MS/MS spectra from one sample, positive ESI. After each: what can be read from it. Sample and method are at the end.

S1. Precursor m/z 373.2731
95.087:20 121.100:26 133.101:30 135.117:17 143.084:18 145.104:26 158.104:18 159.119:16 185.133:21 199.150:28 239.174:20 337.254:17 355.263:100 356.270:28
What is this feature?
Ion formula C24H37O3+; adduct and structure open. RT 5.6 min.

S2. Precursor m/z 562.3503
123.040:2 135.001:2 184.885:3 188.067:10[C9H11NNaO2+] 219.095:2 220.939:4 226.946:4 307.188:3[C16H28NaO4+] 397.271:25[C24H38NaO3+] 415.287:3 496.236:3 544.340:7[C33H47NNaO4+ (loss of H2O)] 559.945:3 562.352:100[C33H49NNaO5+ (precursor)]
What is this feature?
[M+Na]+ of C33H49NO5; probably Phe-DCA, CC(CCC(=O)NC(Cc1ccccc1)C(=O)O)C1CCC2C3CCC4CC(O)CCC4(C)C3CC(O)C12C or a near isomer. Likely class: Steroids and steroid derivatives. RT 6.2 min.

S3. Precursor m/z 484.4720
146.105:14 200.204:27 210.050:10 227.199:14[C14H27O2+] 228.231:73[C14H30NO+] 229.242:16 246.249:10 256.260:21 283.263:100[C18H35O2+] 284.265:19 343.231:10 421.079:10 437.266:14 484.470:59[C30H62NO3+ (precursor)]
Identity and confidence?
Tentative composition C30H62NO3+. RT 6.6 min.

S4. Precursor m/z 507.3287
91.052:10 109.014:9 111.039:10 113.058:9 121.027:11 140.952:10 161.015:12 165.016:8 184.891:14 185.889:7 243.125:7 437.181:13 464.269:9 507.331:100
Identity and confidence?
Tentative composition C29H47O7+. A better scan would help confirm this. RT 6.6 min.

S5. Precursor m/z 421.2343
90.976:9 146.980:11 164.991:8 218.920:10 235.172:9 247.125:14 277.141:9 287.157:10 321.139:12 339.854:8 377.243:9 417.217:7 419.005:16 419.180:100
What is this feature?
Ion formula C18H39NaO7P+; adduct and structure open. A better scan would help confirm this. Some main peaks are unassigned, so the spectrum may be mixed. RT 6.5 min.

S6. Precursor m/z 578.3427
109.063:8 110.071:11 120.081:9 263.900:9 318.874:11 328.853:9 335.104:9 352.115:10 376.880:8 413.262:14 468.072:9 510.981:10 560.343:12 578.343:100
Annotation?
Tentative composition C33H49NNaO6+. Another ion of the same compound would help confirm this. RT 5.3 min.

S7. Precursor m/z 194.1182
84.959:8 85.947:11 96.089:13 103.024:11 107.048:68[C7H7O+ (loss of C4H9NO)] 109.039:14 113.939:18 116.993:15 135.044:100[C8H7O2+ (loss of C3H9N)] 135.093:8 136.045:9 148.116:14 152.108:11[C9H14NO+ (loss of C2H2O)]
Best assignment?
Ion formula C11H16NO2+; adduct and structure open. A better scan would help confirm this. RT 6.0 min.
Ranked candidates: 13% (4-carboxyphenyl)methyl-trimethylazanium, C[N+](C)(C)Cc1ccc(C(=O)O)cc1 as [M]+; 3% 2-phenyl-2-(trimethylazaniumyl)acetate, C[N+](C)(C)C(C(=O)[O-])c1ccccc1 as [M+H]+; 3% C[N+](C)(C)CC(=O)c1ccc(O)cc1 as [M]+ (in silico); 81% other

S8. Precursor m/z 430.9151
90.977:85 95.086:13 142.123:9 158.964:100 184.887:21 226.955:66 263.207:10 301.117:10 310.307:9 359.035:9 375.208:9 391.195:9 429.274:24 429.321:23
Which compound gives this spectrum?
Reads as inorganic or metal-containing ion. A better scan would help confirm this. RT 6.8 min.

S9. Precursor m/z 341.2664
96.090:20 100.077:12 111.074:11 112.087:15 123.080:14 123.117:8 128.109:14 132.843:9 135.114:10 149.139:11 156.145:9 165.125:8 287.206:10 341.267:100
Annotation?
Tentative composition C20H37O4+. A better scan would help confirm this. RT 6.7 min.

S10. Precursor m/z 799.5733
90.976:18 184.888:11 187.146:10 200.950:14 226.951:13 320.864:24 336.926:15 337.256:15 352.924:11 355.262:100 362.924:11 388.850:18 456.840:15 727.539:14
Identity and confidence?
Tentative composition C48H79O9+. A better scan would help confirm this. Some main peaks are unassigned, so the spectrum may be mixed. RT 6.8 min.

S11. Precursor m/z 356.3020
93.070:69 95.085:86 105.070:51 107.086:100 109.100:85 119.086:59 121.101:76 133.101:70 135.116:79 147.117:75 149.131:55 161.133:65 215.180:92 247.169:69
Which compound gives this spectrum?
By mass alone: 161.133 C12H17+, 147.117 C11H15+, 135.116 C10H15+, 133.101 C10H13+, 121.101 C9H13+, 119.086 C9H11+, 107.086 C8H11+, 105.070 C8H9+, 95.085 C7H11+, 93.070 C7H9+. RT 6.0 min.

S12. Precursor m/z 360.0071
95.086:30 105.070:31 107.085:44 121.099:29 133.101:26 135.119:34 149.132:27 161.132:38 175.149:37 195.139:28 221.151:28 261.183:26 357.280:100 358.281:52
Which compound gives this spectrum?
By mass alone: 149.132 C11H17+, 133.101 C10H13+, 107.085 C8H11+, 105.070 C8H9+, 95.086 C7H11+. RT 6.0 min.

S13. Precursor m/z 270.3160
85.100:2 100.110:1 102.128:4[C6H16N+] 184.205:3[C12H26N+ (loss of C6H14)] 186.222:30[C12H28N+ (loss of C6H12)] 187.226:4 270.316:100[C18H40N+ (precursor)]
Identity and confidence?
Ion formula C18H40N+; adduct and structure open. A better scan would help confirm this. RT 5.4 min.

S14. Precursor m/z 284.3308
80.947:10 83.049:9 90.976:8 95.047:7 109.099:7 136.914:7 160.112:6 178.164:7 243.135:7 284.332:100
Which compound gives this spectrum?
Tentative composition C19H42N+. RT 6.2 min.

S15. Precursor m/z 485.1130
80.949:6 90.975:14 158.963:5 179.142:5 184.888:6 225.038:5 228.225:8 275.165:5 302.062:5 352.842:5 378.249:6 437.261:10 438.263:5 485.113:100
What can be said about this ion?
Ion formula C23H21F3N2NaO3S+; adduct and structure open. Another ion of the same compound would help confirm this. RT 6.8 min.

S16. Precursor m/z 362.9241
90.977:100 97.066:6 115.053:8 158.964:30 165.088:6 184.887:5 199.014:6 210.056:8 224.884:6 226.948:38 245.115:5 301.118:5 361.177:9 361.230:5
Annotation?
Reads as inorganic or metal-containing ion. RT 6.8 min.

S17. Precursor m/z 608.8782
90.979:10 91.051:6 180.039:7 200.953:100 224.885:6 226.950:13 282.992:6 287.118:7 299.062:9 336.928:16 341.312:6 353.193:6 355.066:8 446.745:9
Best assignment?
Reads as inorganic or metal-containing ion. A better scan would help confirm this. RT 6.8 min.

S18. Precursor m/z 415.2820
119.084:2 121.100:2[C9H13+] 135.116:5[C10H15+] 147.119:2 161.134:2 163.146:2 175.149:2[C13H19+] 261.182:2[C15H26NaO2+] 263.205:2 275.201:2[C18H27O2+] 357.277:9 358.278:4 413.237:4 415.281:100[C24H40NaO4+ (precursor)]
Best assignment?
[M+Na]+ of C24H40O4; probably Deoxycholic acid, CC(CCC(=O)O)C1CCC2C3CCC4CC(O)CCC4(C)C3CC(O)C12C or a near isomer. Likely class: Steroids and steroid derivatives. RT 5.9 min.
Ranked candidates for C24H40O4 [M+Na]+: 33% Deoxycholic acid, CC(CCC(=O)O)C1CCC2C3CCC4CC(O)CCC4(C)C3CC(O)C12C; 8% CC(CCC(=O)O)C1CCC2C3CCC4CC(O)CCC4(C)C3C(O)CC12C; 4% CC(CCC(=O)O)C1CC(O)C2C3CCC4CC(O)CCC4(C)C3CCC12C; 4% Avideoxycholic acid, CC(CCC(=O)O)C1C(O)CC2C3CCC4CC(O)CCC4(C)C3CCC21C; 3% 1beta,3alpha-Dihydroxy-5beta-cholan-24-oic Acid, CC(CCC(=O)O)C1CCC2C3CCC4CC(O)CC(O)C4(C)C3CCC12C; 48% other

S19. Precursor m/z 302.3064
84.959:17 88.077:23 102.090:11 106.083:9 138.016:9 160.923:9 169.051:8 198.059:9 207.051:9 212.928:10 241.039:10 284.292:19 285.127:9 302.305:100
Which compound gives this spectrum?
Tentative composition C18H40NO2+. RT 5.1 min.

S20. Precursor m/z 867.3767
142.939:9 183.151:12 213.130:9 268.146:10[C18H20O2+•] 317.159:13[C15H25O7+] 368.965:10 370.823:9 437.083:11 437.189:18 453.170:100[C29H25O5+] 454.166:52 455.159:17[C14H31O16+] 620.988:10 706.895:10
Best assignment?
Tentative composition C44H60NaO16+. RT 5.5 min.

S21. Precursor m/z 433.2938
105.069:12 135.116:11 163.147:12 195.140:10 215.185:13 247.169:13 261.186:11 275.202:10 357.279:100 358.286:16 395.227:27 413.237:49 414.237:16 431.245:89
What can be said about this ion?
Tentative composition C24H42NaO5+. Another ion of the same compound would help confirm this. RT 6.0 min.

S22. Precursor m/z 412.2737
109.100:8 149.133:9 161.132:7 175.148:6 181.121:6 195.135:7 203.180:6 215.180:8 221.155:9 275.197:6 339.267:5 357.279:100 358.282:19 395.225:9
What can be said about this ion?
By mass alone: 161.132 C12H17+, 149.133 C11H17+. RT 5.9 min.

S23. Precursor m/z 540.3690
105.070:12[C8H9+] 107.085:21[C8H11+] 120.081:33[C8H10N+] 135.114:11 166.085:100[C9H12NO2+] 177.126:10 199.150:11 211.149:20[C16H19+] 229.157:14 321.253:22 339.267:32[C24H35O+] 340.273:14 504.343:16 505.354:15[C33H47NO3+•]
Best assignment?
[M+H]+ of C33H49NO5; best candidate, uncertain: Phe-DCA, CC(CCC(=O)NC(Cc1ccccc1)C(=O)O)C1CCC2C3CCC4CC(O)CCC4(C)C3CC(O)C12C. Likely class: Steroids and steroid derivatives. RT 6.2 min.
Ranked candidates for C33H49NO5 [M+H]+: 67% Phe-DCA, CC(CCC(=O)NC(Cc1ccccc1)C(=O)O)C1CCC2C3CCC4CC(O)CCC4(C)C3CC(O)C12C; 4% Phenylalanine conjugated chenodeoxycholic acid, CC(CCC(=O)NC(Cc1ccccc1)C(=O)O)C1CCC2C3C(O)CC4CC(O)CCC4(C)C3CCC12C; 29% other

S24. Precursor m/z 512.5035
88.076:8[C4H10NO+] 252.875:3 256.264:95[C16H34NO+] 257.268:11 258.268:5 274.272:11 283.263:100[C18H35O2+] 284.266:21 311.297:3 512.501:45[C32H66NO3+ (precursor)]
What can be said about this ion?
Ion formula C32H66NO3+; adduct and structure open. A better scan would help confirm this. RT 6.7 min.

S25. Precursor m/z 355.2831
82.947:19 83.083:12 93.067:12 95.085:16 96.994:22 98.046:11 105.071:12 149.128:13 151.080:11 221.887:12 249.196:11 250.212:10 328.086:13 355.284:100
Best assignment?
Tentative composition C21H39O4+. A better scan would help confirm this. Some main peaks are unassigned, so the spectrum may be mixed. RT 6.7 min.

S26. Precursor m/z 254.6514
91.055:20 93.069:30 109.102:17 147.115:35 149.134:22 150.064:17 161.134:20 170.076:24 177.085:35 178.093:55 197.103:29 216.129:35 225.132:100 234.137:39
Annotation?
No annotation. RT 6.0 min.

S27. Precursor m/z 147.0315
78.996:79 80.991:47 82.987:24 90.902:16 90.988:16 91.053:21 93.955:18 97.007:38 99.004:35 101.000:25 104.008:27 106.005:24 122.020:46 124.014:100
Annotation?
Unknown. RT 5.4 min.

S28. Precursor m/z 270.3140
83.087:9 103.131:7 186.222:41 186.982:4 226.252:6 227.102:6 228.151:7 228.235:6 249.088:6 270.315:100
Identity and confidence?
Ion formula C18H40N+; adduct and structure open. A better scan would help confirm this. RT 6.7 min.

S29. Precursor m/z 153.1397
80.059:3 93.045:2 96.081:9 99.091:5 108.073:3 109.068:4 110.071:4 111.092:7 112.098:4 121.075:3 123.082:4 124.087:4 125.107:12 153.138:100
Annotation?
Ion formula C9H17N2+; adduct and structure open. A better scan would help confirm this. RT 6.8 min.

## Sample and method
Species: Cellulosilyticum lentocellum
MS platform: maXis
Preparation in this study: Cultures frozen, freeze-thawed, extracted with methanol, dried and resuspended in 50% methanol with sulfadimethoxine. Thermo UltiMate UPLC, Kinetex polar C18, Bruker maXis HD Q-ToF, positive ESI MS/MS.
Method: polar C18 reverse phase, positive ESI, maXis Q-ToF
Material: bacterial culture
Extract: methanol
Medium: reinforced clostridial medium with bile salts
Time: 72 h anaerobic incubation
Strain: Lachnospiraceae sp. CC70A
Study: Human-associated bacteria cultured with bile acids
